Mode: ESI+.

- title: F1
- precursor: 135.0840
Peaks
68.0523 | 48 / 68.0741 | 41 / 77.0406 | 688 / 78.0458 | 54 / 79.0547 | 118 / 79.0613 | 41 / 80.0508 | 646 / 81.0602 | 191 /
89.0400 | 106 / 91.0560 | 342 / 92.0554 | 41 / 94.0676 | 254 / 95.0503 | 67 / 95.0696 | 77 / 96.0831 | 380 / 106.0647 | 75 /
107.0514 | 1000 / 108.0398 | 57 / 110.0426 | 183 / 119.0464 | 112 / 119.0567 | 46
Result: Precursor loses C2H4 to 107.0514. RT 91 s.

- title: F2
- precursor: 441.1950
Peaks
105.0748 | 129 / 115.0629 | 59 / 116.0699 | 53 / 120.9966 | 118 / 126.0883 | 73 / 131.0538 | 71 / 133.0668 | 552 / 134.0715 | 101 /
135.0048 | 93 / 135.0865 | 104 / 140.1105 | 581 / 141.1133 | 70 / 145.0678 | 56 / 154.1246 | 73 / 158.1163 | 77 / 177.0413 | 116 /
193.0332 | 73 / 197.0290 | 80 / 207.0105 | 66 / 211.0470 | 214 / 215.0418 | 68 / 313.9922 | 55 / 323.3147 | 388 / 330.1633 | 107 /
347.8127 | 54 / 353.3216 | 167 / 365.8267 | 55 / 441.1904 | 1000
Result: No annotation. RT 93 s.

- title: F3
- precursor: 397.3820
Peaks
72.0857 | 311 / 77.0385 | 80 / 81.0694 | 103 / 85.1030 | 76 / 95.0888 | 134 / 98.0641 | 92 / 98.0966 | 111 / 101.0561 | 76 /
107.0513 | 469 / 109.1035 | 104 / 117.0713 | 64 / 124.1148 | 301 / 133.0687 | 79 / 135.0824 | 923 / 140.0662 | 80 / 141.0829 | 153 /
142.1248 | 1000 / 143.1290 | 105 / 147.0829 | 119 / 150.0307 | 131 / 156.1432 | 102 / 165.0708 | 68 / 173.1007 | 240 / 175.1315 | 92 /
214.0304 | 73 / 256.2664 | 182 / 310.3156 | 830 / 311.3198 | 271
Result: By mass alone: 150.0307 C6H4N3O2+, 117.0713 C9H9+, 98.0966 C6H12N+, 77.0385 C6H5+. RT 94 s.

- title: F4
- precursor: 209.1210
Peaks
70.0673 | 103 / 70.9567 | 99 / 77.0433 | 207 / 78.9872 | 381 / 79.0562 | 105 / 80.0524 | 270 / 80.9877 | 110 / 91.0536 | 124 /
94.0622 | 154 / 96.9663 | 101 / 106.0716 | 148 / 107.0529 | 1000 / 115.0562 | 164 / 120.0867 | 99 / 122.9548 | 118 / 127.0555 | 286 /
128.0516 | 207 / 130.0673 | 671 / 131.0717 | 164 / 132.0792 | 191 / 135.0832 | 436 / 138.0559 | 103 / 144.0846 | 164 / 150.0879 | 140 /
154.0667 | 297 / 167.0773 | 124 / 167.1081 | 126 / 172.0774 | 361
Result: No confident match or formula. RT 95 s.

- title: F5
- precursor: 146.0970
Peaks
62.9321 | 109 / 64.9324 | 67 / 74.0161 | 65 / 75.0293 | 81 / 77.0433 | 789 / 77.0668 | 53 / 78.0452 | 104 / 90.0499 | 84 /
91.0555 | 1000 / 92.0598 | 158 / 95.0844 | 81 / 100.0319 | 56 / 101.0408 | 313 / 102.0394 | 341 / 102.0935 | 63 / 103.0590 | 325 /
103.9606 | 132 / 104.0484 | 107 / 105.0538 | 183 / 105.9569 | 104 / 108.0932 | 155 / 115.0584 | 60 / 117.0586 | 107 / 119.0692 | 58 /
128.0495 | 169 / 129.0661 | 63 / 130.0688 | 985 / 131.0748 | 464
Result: Precursor loses C3H6 to 104.0484. By mass alone: 91.0555 C7H7+. Often a marker: 91.0555 (benzyl or tropylium); isomers are possible. RT 97 s.

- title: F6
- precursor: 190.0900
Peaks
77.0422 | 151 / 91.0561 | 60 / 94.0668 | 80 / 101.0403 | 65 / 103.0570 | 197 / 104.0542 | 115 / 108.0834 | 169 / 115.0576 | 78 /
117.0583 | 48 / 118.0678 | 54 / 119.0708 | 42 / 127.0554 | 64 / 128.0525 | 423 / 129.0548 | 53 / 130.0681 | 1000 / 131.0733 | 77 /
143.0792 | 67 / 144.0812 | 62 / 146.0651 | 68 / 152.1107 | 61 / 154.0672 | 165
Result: Precursor loses C2H4O2 to 130.0681. RT 99 s.

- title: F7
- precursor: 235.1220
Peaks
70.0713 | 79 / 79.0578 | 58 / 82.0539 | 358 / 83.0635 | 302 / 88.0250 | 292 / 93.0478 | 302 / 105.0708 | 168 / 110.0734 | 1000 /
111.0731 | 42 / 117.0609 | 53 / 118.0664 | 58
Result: By mass alone: 118.0664 C8H8N+, 105.0708 C8H9+. RT 100 s.

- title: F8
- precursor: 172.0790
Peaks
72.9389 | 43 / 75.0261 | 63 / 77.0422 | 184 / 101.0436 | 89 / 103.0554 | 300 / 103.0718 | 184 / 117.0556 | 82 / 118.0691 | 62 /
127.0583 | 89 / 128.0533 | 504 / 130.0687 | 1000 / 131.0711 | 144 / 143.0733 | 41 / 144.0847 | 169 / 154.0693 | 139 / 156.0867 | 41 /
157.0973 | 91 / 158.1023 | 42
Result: Precursor loses H2O to 154.0693, CO to 144.0847, C2H2O to 130.0687. RT 100 s.

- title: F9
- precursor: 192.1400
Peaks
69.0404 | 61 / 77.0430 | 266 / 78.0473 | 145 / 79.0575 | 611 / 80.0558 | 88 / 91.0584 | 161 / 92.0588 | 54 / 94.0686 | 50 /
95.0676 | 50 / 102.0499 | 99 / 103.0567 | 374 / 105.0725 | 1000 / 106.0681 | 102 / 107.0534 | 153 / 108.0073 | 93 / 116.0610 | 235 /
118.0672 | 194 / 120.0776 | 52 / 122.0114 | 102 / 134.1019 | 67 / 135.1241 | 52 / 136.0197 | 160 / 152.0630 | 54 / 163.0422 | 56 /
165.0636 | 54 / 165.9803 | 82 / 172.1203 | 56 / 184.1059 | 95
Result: Tentative composition C12H18NO+. Much of the strong signal is not assigned to this ion. RT 104 s.

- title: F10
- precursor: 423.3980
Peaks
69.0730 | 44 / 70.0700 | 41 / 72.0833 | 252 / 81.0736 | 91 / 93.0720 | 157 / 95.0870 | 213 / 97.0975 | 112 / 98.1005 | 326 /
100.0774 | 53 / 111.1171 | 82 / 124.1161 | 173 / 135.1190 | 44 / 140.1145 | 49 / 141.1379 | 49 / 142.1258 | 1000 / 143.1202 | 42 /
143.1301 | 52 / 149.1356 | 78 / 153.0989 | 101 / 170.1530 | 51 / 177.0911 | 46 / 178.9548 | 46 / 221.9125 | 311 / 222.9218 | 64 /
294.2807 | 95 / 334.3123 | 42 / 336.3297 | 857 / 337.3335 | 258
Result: Ion C26H51N2O2+, likely [M+H]+ of C26H50N2O2; structure open. Much of the strong signal is not assigned to this ion. RT 106 s.

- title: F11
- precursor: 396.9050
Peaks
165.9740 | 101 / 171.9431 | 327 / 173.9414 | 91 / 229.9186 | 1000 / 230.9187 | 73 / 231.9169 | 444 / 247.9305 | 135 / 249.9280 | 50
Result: Likely inorganic or metal-containing ion. RT 106 s.

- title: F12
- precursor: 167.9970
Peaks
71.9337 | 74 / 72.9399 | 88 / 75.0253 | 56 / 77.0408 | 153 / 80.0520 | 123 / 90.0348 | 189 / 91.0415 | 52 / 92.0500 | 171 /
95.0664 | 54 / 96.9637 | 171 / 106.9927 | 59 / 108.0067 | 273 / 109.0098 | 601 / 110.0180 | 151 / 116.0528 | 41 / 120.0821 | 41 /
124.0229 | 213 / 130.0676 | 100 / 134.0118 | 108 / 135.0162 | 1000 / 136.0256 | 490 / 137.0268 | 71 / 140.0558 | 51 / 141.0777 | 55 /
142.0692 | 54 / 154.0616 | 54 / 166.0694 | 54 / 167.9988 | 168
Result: Unknown. RT 112 s.

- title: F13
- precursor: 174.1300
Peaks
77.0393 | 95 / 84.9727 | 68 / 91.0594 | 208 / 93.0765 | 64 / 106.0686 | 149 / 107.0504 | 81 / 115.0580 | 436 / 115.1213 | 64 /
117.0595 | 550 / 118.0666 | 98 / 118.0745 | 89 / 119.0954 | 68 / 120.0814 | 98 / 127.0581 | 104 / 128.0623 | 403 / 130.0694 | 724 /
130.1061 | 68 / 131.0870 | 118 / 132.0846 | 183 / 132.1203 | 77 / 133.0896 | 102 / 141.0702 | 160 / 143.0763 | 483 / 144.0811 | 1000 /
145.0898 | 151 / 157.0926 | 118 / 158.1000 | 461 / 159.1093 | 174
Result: Tentative composition C12H16N+. A better scan would help confirm this. Much of the strong signal is not assigned to this ion. RT 113 s.

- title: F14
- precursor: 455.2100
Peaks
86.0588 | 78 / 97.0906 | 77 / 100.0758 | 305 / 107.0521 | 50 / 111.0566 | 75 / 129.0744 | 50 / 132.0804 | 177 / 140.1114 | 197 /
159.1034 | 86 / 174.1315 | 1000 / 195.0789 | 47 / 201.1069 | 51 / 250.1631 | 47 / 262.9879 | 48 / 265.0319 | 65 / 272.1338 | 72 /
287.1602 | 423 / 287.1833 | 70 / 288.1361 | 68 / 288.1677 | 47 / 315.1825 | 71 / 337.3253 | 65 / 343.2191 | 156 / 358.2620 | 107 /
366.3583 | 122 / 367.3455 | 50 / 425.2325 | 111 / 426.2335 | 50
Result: By mass alone: 159.1034 C8H15O3+, 111.0566 C5H7N2O+. RT 118 s.

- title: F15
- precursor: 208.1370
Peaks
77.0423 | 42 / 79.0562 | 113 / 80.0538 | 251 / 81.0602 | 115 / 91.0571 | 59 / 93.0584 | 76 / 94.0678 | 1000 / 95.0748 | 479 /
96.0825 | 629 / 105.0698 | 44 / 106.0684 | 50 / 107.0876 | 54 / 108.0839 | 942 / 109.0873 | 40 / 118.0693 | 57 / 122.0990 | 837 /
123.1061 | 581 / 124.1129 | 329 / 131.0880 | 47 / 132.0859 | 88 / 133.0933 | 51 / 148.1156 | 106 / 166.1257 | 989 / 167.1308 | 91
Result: Precursor loses C2H2O to 166.1257, C2H4O2 to 148.1156. RT 120 s.

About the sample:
Species: Bacillus velezensis and Burkholderia glumae
Instrument: Xevo G2 Q-Tof
Preparation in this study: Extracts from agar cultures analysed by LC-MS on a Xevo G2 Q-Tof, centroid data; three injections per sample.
Sample: treatment: co-culture with B. glumae; setting: co-culture zone, pathogen side
Study: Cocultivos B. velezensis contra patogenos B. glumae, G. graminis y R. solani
